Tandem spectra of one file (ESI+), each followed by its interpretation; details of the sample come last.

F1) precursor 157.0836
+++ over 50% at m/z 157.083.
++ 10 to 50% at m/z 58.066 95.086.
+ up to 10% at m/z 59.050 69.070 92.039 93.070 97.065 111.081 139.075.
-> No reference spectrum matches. Formula: undetermined. By mass alone: 59.050 C3H7O+. Eluted at 12.0 min.

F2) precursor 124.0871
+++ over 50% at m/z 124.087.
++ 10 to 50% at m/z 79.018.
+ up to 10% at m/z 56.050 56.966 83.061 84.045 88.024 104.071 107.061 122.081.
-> Ion formula C6H10N3+; adduct and structure open. May be an in-source fragment. Eluted at 12.0 min.

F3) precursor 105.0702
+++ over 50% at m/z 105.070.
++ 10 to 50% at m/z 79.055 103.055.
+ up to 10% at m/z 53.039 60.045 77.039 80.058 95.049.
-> Ion formula C8H9+; adduct and structure open. Eluted at 12.0 min.

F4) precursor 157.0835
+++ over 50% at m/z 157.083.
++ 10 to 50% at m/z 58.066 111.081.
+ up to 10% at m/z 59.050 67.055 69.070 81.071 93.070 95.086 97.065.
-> Tentative composition C6H14NaO3+. The call may need more than this one scan. Eluted at 12.0 min.

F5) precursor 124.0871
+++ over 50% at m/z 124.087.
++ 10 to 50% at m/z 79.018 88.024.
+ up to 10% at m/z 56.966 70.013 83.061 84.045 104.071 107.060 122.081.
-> Ion formula C6H10N3+; adduct and structure open. May be an in-source fragment. Eluted at 12.0 min.

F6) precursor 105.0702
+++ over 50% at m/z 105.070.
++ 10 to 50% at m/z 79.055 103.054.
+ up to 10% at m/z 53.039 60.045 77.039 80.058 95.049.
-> Ion formula C8H9+; adduct and structure open. Eluted at 12.1 min.

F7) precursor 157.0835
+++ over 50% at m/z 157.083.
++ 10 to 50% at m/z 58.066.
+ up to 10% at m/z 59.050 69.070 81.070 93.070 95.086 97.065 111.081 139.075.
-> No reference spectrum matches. Formula: undetermined. By mass alone: 59.050 C3H7O+. Eluted at 12.1 min.

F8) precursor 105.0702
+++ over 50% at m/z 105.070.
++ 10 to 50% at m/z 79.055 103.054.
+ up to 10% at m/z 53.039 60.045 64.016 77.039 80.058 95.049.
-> Ion formula C8H9+; adduct and structure open. Eluted at 12.1 min.

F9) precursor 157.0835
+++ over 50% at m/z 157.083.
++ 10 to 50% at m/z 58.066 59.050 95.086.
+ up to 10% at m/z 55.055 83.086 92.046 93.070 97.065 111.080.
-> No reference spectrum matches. Formula: undetermined. By mass alone: 59.050 C3H7O+. Eluted at 12.1 min.

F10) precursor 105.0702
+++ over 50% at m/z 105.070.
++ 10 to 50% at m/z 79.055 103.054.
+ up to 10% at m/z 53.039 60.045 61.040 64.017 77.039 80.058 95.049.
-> Ion formula C8H9+; adduct and structure open. Eluted at 12.1 min.

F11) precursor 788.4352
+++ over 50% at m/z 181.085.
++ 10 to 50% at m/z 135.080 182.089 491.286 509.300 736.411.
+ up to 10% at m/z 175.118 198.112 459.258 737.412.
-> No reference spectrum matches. Formula: undetermined. Eluted at 12.1 min.

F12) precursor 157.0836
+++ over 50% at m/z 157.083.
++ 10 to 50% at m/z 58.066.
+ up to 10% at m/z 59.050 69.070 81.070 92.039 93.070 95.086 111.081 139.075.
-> Tentative composition C6H14NaO3+. The call may need more than this one scan. Eluted at 12.1 min.

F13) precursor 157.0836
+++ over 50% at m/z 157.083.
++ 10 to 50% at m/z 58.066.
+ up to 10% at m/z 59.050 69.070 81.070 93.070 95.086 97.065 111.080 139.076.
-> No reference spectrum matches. Formula: undetermined. By mass alone: 59.050 C3H7O+. Eluted at 12.1 min.

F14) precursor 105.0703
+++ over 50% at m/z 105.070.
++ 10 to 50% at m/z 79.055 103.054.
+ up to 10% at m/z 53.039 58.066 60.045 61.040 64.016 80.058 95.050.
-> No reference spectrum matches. Formula: undetermined. By mass alone: 103.054 C8H7+, 79.055 C6H7+. Eluted at 12.1 min.

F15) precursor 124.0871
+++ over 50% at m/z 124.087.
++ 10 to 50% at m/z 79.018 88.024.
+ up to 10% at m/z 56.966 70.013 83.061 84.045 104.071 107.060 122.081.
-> Ion formula C6H10N3+; adduct and structure open. May be an in-source fragment. Eluted at 12.1 min.

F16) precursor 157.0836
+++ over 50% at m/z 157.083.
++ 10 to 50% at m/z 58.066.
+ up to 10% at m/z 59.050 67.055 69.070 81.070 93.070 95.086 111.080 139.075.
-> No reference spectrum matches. Formula: undetermined. By mass alone: 59.050 C3H7O+. Eluted at 12.1 min.

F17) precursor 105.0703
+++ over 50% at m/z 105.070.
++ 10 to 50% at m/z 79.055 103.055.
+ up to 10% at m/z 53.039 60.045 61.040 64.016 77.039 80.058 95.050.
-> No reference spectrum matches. Formula: undetermined. By mass alone: 103.055 C8H7+, 79.055 C6H7+. Eluted at 12.1 min.

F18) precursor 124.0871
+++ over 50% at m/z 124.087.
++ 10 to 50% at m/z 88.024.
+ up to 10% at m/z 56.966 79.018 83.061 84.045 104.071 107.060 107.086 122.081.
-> Tentative composition C6H10N3+. May be an in-source fragment. Eluted at 12.1 min.

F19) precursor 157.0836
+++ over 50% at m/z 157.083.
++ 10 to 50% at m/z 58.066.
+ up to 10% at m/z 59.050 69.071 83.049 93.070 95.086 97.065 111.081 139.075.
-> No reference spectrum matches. Formula: undetermined. By mass alone: 83.049 C5H7O+, 59.050 C3H7O+. Eluted at 12.2 min.

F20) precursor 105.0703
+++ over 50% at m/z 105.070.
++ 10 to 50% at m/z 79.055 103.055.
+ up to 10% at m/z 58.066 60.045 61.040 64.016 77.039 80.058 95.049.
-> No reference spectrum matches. Formula: undetermined. By mass alone: 103.055 C8H7+, 79.055 C6H7+. Eluted at 12.2 min.

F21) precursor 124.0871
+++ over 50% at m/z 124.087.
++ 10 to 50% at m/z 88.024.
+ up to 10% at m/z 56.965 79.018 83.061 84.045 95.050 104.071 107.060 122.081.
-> Tentative composition C6H10N3+. The call may need more than this one scan. Eluted at 12.2 min.

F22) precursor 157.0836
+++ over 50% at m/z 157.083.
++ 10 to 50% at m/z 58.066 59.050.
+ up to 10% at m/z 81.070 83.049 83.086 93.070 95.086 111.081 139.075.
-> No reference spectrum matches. Formula: undetermined. Losses from the precursor: H2O to 139.075. By mass alone: 83.049 C5H7O+, 59.050 C3H7O+. Eluted at 12.2 min.

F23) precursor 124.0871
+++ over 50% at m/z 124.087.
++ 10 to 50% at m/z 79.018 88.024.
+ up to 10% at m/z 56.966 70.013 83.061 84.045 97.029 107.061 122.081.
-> Tentative composition C6H10N3+. The call may need more than this one scan. Eluted at 12.2 min.

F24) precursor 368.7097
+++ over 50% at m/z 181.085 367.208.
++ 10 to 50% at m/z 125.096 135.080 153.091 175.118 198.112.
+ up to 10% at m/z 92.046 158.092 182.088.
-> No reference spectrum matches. Formula: undetermined. By mass alone: 158.092 C6H12N3O2+. Eluted at 12.2 min.

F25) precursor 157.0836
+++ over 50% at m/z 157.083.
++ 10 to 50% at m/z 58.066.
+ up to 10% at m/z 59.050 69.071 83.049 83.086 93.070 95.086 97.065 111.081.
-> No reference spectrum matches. Formula: undetermined. By mass alone: 83.049 C5H7O+, 59.050 C3H7O+. Eluted at 12.2 min.

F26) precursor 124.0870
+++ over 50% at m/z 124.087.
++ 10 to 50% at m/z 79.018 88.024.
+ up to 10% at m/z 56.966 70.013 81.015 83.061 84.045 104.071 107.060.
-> Tentative composition C6H10N3+. The call may need more than this one scan. Eluted at 12.2 min.

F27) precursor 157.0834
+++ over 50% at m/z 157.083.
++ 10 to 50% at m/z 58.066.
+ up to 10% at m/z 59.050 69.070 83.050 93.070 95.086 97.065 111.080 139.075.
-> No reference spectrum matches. Formula: undetermined. By mass alone: 83.050 C5H7O+, 59.050 C3H7O+. Eluted at 12.2 min.

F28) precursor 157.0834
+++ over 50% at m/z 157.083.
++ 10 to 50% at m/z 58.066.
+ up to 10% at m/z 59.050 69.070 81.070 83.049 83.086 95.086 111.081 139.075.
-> Tentative composition C6H14NaO3+. The call may need more than this one scan. Eluted at 12.2 min.

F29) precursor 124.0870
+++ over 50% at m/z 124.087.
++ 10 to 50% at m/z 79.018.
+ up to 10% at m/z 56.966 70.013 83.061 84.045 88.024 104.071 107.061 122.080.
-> Tentative composition C6H10N3+. The call may need more than this one scan. Eluted at 12.2 min.

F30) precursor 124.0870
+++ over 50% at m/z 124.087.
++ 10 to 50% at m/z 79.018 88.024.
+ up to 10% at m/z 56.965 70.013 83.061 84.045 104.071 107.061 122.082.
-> Tentative composition C6H10N3+. The call may need more than this one scan. Eluted at 12.3 min.

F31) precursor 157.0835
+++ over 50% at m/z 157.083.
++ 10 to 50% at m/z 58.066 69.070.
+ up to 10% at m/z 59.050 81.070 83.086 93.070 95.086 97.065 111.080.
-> Tentative composition C6H14NaO3+. The call may need more than this one scan. Eluted at 12.3 min.

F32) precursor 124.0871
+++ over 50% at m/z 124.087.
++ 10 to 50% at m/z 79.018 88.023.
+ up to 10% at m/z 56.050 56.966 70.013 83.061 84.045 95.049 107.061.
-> Tentative composition C6H10N3+. The call may need more than this one scan. Eluted at 12.3 min.

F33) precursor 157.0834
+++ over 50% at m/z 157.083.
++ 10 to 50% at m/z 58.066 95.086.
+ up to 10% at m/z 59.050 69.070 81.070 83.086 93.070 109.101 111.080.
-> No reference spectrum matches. Formula: undetermined. By mass alone: 59.050 C3H7O+. Eluted at 12.3 min.

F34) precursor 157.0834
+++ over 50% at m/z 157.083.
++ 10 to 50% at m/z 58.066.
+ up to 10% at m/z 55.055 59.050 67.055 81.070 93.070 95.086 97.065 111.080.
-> Tentative composition C6H14NaO3+. The call may need more than this one scan. Eluted at 12.3 min.

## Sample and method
Instrument: Q Exactive
Preparation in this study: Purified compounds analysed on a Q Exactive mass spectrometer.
Sample: run type: standard; method: Q Exactive
Dataset: Theonella swinhoei standards
